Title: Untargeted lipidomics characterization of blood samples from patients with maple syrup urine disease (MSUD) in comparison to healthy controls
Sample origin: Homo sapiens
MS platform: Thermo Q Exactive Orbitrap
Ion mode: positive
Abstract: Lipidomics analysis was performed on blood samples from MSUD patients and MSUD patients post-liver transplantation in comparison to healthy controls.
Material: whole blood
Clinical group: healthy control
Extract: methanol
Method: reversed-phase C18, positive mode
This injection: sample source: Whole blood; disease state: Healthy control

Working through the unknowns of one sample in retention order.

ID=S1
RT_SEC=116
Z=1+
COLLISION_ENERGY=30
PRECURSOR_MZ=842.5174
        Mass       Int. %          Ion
    184.0733          100 C5H15NO4P+
    341.3056           48  C21H41O3+
     81.0708           27      C6H9+
    255.9352           15
    230.8625           15
    128.9576           14
    159.8360           14
     79.0547           13      C6H7+
    178.2220           13
    155.9767           13
Assignment: Best ion formula, uncertain: C44H77NO12P+. Another ion of the same compound would help confirm this. (p = 0.70)

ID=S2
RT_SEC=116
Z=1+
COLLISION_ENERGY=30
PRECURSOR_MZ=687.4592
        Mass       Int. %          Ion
    277.2162          100
    589.4821           77
     71.0865           51     C5H11+
    179.1432           30   C12H19O+
     81.0708           27      C6H9+
     99.0811           26    C6H11O+
    161.1326           26    C12H17+
     57.0708           25      C4H9+
     95.0861           25     C7H11+
    109.1020           24     C8H13+
Assignment: Ion formula C37H68O9P+; adduct and structure open. Class: Glycerophospholipids. (p = 0.95)

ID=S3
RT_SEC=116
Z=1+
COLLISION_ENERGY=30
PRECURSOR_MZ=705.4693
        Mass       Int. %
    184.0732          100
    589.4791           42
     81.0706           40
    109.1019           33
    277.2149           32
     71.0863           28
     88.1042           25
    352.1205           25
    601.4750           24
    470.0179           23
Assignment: Low-mass fragments fit 109.1019 C8H13+, 81.0706 C6H9+, 71.0863 C5H11+.

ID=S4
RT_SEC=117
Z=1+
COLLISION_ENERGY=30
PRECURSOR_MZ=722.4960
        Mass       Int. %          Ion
     95.0861          100     C7H11+
    277.2171           81  C18H29O2+
    233.1765           75  C12H25O4+
    477.8790           72
    139.0988           64
     92.8775           61
     76.0324           55
Assignment: Best ion formula, uncertain: C37H73NO10P+. (p = 0.59)

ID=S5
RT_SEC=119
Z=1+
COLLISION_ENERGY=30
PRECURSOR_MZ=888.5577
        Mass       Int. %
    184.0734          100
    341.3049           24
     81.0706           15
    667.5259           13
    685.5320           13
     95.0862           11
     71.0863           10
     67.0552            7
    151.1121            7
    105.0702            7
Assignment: Low-mass fragments fit 105.0702 C8H9+, 95.0862 C7H11+, 81.0706 C6H9+, 71.0863 C5H11+, 67.0552 C5H7+.

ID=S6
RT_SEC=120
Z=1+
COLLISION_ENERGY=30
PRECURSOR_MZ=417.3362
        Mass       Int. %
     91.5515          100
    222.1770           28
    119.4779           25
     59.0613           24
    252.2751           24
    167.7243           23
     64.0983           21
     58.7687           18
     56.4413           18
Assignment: Best ion formula, uncertain: C27H45O3+. A better scan would help confirm this. Much of the strong signal is not assigned to this ion.

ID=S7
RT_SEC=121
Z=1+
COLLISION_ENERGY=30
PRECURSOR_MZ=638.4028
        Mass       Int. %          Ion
     89.0604          100    C4H9O2+
    453.3924           88
    113.0965           65    C7H13O+
     83.0862           53     C6H11+
    133.0859           49   C6H13O3+
     57.0709           44      C4H9+
     71.0863           42     C5H11+
     85.1019           40     C6H13+
     59.0614           36
    314.9208           32
Assignment: Best ion formula, uncertain: C31H61NO10P+. (p = 0.71)

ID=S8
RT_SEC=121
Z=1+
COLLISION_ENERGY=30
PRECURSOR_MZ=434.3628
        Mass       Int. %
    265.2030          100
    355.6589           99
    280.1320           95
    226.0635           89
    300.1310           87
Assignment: Best ion formula, uncertain: C27H48NO3+. Much of the strong signal is not assigned to this ion.

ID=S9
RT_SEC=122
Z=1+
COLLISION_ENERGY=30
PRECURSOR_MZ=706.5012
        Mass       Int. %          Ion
    184.0737          100 C5H15NO4P+
    619.0646           12
    672.3955           11
    206.9130           10
     95.8711            9
     54.9643            8
     60.0472            8
Assignment: Tentatively the lipid PS O-31:1 (C37H72NO9P, [M+H]+). (p = 0.59)

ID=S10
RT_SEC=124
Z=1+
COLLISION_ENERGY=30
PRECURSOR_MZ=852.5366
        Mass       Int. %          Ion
    669.4695          100 C41H66O5P+
    184.0735           73
     86.0974           40    C5H12N+
    793.4561           26
    613.3074           10
    228.8665            9
    568.1884            9
    140.0150            9
    131.0193            9
    540.3702            8
Assignment: C44H80NNaO11P+; most likely C44H80NO11P as [M+Na]+. No structure assigned. Another ion of the same compound would help confirm this. (p = 0.75)

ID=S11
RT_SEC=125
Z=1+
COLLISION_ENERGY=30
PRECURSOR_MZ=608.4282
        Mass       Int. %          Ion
    184.0735          100 C5H15NO4P+
     86.0973            7    C5H12N+
    125.0000            2
Assignment: Probably PC 23:0, C31H62NO8P, as [M+H]+. (p = 0.88)

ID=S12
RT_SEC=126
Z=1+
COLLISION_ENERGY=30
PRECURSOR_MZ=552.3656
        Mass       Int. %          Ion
    411.3483          100  C25H47O4+
     71.0500           39     C4H7O+
     57.0707           17      C4H9+
     71.0865           14     C5H11+
     95.0860           13     C7H11+
    298.2610           12
     97.1016           12     C7H13+
    272.8054           10
    268.7183            9
Assignment: Best ion formula, uncertain: C27H55NO8P+. Class: Glycerophospholipids. A better scan would help confirm this. (p = 0.82)

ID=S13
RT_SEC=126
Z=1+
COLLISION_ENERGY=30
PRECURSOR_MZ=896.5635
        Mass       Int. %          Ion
    713.4974          100
    184.0732           79  C9H12O4+•
     86.0972           34    C5H12N+
    649.4620           25 C38H66O6P+
    487.3178           23 C25H45NO8+•
    185.0647           22
    273.9947           21
    205.7573           19
    182.1708           19
    166.0899           18
Assignment: Best ion formula, uncertain: C48H83NO12P+. A better scan would help confirm this. (p = 0.70)

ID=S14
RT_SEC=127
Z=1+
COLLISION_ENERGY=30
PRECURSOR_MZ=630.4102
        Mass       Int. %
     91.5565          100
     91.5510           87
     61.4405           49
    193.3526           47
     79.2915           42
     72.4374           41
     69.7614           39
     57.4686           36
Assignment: Best ion formula, uncertain: C31H62NNaO8P+. A better scan would help confirm this. Much of the strong signal is not assigned to this ion.

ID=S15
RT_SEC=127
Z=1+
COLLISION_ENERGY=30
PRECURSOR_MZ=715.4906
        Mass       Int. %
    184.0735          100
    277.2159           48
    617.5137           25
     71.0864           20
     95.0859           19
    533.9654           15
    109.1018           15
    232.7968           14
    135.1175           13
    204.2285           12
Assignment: Low-mass fragments fit 135.1175 C10H15+, 109.1018 C8H13+, 95.0859 C7H11+, 71.0864 C5H11+.

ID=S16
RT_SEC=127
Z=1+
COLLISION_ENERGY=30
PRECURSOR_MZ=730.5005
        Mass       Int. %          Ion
    184.0734          100 C5H15NO4P+
    277.2163           39
    589.4761           35 C37H66O3P+
     97.1010           26     C7H13+
    221.0708           25
     95.0860           22     C7H11+
Assignment: Best ion formula, uncertain: C39H73NO9P+. Class: Glycerophospholipids. (p = 0.72)

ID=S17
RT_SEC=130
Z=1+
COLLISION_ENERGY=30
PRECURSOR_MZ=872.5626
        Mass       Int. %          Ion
    184.0734          100 C5H15NO4P+
    669.5409           12 C43H74O3P+
     86.0973            9    C5H12N+
     81.0706            5      C6H9+
     97.1019            5     C7H13+
    371.2332            4
    134.8453            4
    214.8333            4
     71.0862            4
    104.1078            4
Assignment: Best ion formula, uncertain: C46H83NO12P+. (p = 0.55)

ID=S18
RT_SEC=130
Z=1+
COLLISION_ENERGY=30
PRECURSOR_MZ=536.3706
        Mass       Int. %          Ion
    173.1176          100   C9H17O3+
    331.2169           19
     99.0813           18    C6H11O+
    220.2632           17
Assignment: Probably PA O-24:2, C27H51O7P, as [M+NH4]+. (p = 0.81)

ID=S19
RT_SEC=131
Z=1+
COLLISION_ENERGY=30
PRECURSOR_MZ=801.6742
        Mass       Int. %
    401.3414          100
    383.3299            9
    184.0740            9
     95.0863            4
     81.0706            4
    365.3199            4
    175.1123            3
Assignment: Ion formula C54H89O4+; adduct and structure open.

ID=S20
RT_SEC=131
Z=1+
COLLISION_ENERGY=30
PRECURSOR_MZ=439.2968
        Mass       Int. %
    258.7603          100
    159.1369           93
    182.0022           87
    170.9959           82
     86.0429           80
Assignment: Ion formula C27H44KO2+; adduct and structure open. Another ion of the same compound would help confirm this. Much of the strong signal is not assigned to this ion.

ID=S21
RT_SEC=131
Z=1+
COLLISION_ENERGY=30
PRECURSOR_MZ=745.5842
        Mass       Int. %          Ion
    184.0735          100 C5H15NO4P+
    185.0774            5
     86.0973            4
    279.2462            4
    403.1420            3
    128.0731            3
    125.0006            3
Assignment: C41H82N2O7P+; most likely C41H81N2O7P as [M+H]+. No structure assigned. (p = 0.79)

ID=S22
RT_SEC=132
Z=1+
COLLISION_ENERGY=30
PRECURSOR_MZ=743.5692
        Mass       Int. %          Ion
    184.0736          100 C5H15NO4P+
     86.0971            6    C5H12N+
    618.7053            3
    363.3621            3
    495.0294            3
    208.8616            3
    394.7527            3
Assignment: C41H80N2O7P+; most likely C41H79N2O7P as [M+H]+. No structure assigned. (p = 0.72)

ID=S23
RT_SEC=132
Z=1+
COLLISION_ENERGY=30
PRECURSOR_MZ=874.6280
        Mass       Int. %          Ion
    184.0735          100 C5H15NO4P+
     86.0971            7    C5H12N+
    737.3443            3
    504.0446            3
    448.9760            2
    152.1855            2
    165.9188            2
    157.1644            2
Assignment: Best ion formula, uncertain: C51H89NO8P+. Class: Glycerophospholipids. A better scan would help confirm this. (p = 0.85)

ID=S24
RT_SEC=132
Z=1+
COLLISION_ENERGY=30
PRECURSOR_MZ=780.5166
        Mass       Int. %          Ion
    184.0730          100  C9H12O4+•
    584.0803           32
    415.9046           27
    102.8767           22
Assignment: Best ion formula, uncertain: C41H76NNaO9P+. Another ion of the same compound would help confirm this. (p = 0.78)

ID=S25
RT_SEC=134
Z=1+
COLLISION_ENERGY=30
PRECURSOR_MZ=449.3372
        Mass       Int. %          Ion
     59.0614          100    C2H7N2+
    258.8137            3
    262.8331            3
    276.0758            3
    256.7452            3
Assignment: Best ion formula, uncertain: C26H45N2O4+. (p = 0.53)

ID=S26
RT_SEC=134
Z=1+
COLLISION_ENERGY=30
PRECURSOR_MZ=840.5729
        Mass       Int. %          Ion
    184.0734          100
    657.5059           18 C41H70O4P+
     86.0973           11    C5H12N+
    781.4976            3
    125.0001            3
    146.9816            2
    568.9638            2
Assignment: Best ion formula, uncertain: C44H84NNaO10P+. Class: Glycerophospholipids. Another ion of the same compound would help confirm this. (p = 0.80)

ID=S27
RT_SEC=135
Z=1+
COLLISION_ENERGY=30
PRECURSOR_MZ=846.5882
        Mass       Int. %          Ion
    184.0733          100 C5H15NO4P+
     71.0863           13     C5H11+
     86.0972           11    C5H12N+
     85.1020            9     C6H13+
    341.3049            9
    185.0765            7
     81.0705            5      C6H9+
    678.5743            4
     67.0551            4      C5H7+
Assignment: C45H85NO11P+; most likely C45H84NO11P as [M+H]+. No structure assigned. Class: Glycerophospholipids. A better scan would help confirm this. (p = 0.75)

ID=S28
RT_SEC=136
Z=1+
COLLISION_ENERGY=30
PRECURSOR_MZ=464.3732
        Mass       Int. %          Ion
     74.0974          100    C4H12N+
     88.1128            6    C5H14N+
    149.0237            5    C8H5O3+
     57.0709            4
    128.0953            3
    264.8044            3
    124.0866            3
    232.8959            3
    141.9488            2
Assignment: Best ion formula, uncertain: C28H50NO4+. (p = 0.78)

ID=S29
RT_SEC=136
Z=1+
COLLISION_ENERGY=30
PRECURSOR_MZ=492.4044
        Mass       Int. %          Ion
    102.1283          100    C6H16N+
    125.0401            2
     92.9164            2
     58.0741            2
Assignment: Best ion formula, uncertain: C30H54NO4+. (p = 0.88)

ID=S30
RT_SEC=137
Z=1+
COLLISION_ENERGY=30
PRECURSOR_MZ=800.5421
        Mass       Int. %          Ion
    184.0735          100 C5H15NO4P+
     81.0707            9      C6H9+
     86.0971            9    C5H12N+
     95.0862            8     C7H11+
     57.0708            7      C4H9+
     67.0551            7      C5H7+
     71.0864            6     C5H11+
     79.0551            6      C6H7+
    294.3159            6   C20H40N+
    307.2994            6
Assignment: Best ion formula, uncertain: C43H79NO10P+. A better scan would help confirm this. (p = 0.69)

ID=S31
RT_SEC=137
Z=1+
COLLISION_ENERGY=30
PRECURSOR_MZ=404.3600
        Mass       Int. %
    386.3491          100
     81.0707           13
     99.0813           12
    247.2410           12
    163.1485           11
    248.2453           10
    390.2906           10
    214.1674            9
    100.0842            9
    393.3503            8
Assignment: Low-mass fragments fit 163.1485 C12H19+, 99.0813 C6H11O+, 81.0707 C6H9+.

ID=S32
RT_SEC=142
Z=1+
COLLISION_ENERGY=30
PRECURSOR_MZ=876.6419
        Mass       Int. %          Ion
    184.0734          100
     86.0973            6    C5H12N+
    685.9857            6
    546.9258            5
    235.2025            5
    185.0755            5
    131.1592            4
Assignment: Best ion formula, uncertain: C49H92NNaO8P+. Another ion of the same compound would help confirm this. (p = 0.60)

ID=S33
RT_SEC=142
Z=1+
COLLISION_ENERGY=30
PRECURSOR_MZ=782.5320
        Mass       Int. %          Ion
    184.0736          100 C5H15NO4P+
     81.0708           19      C6H9+
     95.0862           13     C7H11+
     67.0553           11      C5H7+
    584.5870           10
     79.0550           10      C6H7+
    133.1012            9    C10H13+
    689.6422            9
    776.0901            9
    151.1127            9   C10H15O+
Assignment: Best ion formula, uncertain: C43H77NO9P+.

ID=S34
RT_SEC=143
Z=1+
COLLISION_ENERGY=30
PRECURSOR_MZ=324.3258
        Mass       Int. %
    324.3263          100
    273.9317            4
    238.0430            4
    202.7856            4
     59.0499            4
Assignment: Best ion formula, uncertain: C21H42NO+. A better scan would help confirm this.
